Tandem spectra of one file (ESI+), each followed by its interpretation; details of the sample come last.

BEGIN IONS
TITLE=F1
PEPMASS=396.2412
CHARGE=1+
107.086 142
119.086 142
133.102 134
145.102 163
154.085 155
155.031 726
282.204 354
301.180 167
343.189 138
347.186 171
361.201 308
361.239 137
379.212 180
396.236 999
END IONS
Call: Fragments with one fitting formula: 145.102 C11H13+, 133.102 C10H13+, 119.086 C9H11+, 107.086 C8H11+. RT 302 s.

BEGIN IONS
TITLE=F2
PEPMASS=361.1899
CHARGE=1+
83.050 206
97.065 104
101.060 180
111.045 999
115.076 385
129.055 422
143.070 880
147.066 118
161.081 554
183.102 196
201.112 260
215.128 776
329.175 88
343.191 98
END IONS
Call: Fragments with one fitting formula: 97.065 C6H9O+, 83.050 C5H7O+. RT 310 s.

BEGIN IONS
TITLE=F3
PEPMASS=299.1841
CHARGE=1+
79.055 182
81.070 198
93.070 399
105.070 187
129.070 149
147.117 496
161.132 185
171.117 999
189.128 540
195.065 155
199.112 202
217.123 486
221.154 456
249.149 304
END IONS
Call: Tentative composition C16H27O5+. This ion alone may not settle the call. RT 323 s.
Peak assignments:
- 249.149 C15H21O3+ (loss of CH6O2)
- 221.154 C14H21O2+ (loss of C2H6O3)
- 217.123 C14H17O2+ (loss of C2H10O3)
- 199.112 C14H15O+
- 189.128 C13H17O+
- 171.117 C13H15+
- 147.117 C11H15+
- 129.070 C10H9+
- 105.070 C8H9+
- 93.070 C7H9+
- 81.070 C6H9+
- 79.055 C6H7+

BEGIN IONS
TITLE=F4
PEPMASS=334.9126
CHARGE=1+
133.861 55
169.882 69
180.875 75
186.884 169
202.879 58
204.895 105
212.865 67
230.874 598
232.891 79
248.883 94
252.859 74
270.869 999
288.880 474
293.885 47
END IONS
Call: Reads as inorganic or metal-containing ion. RT 849 s.

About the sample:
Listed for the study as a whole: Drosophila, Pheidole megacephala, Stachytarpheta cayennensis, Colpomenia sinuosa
MS platform: Q Exactive
Latitude and longitude as deposited: 21.59 N, 157.96 W
Material: seawater dissolved organic matter
Method: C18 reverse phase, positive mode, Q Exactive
Extract: methanol (100%)
Dataset: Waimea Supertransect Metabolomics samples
